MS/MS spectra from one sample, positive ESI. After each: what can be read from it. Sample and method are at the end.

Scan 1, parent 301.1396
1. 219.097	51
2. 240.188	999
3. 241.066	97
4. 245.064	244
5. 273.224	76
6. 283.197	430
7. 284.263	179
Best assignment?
Best ion formula, uncertain: C16H22NaO4+. A better scan would help confirm this. Observed at 8.9 min.

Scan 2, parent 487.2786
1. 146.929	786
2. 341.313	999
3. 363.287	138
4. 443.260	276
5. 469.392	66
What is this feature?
Best ion formula, uncertain: C23H45NaO7P+. A better scan would help confirm this. Observed at 9.1 min.

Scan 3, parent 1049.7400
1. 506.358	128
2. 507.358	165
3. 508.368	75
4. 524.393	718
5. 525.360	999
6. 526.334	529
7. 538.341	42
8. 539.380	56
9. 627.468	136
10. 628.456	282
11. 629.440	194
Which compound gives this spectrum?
Best ion formula, uncertain: C52H109N2O14P2+. What was isolated is the M+2 isotope of that ion. Observed at 9.1 min.

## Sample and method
Acquired on: LTQ Velos ETD
Study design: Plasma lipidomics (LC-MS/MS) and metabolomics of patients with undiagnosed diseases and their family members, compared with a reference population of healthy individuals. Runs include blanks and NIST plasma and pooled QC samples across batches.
Run type: pooled QC
Method: LC-MS/MS lipidomics, positive mode
Data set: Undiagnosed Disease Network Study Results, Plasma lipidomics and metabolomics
